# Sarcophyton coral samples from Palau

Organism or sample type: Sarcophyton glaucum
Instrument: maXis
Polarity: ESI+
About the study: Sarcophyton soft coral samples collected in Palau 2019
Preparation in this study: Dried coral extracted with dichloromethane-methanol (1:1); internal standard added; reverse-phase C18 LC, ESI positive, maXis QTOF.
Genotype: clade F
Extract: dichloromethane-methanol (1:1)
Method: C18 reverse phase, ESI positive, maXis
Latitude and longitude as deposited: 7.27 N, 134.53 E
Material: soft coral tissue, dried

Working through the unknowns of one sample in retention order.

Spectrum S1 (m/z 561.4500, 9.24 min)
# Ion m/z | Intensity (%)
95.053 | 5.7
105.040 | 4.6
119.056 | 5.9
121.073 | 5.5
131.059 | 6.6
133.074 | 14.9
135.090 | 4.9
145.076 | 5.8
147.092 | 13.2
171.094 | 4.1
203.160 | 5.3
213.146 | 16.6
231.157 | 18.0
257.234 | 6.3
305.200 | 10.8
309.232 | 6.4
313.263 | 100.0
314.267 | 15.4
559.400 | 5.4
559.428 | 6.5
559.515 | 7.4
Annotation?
By mass alone: 145.076 C9H9N2+.

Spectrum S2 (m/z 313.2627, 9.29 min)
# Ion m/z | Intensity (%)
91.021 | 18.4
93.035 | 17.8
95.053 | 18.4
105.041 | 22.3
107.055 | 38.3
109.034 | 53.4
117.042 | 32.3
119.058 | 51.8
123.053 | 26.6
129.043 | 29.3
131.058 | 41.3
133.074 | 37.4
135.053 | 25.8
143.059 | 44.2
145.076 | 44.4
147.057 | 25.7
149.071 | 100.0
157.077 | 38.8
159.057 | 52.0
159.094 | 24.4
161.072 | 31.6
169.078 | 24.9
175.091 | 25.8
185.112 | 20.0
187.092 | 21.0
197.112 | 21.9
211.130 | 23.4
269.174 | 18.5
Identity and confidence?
By mass alone: 145.076 C9H9N2+.

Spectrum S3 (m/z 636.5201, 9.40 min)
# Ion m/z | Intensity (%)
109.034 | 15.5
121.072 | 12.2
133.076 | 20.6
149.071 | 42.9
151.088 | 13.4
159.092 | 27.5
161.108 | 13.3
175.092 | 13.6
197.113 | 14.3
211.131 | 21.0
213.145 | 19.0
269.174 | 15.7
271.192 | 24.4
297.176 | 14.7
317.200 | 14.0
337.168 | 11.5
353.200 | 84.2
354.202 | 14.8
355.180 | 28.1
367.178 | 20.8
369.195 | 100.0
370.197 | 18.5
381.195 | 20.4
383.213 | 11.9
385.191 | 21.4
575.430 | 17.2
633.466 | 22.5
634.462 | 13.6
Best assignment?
By mass alone: 133.076 C8H9N2+.
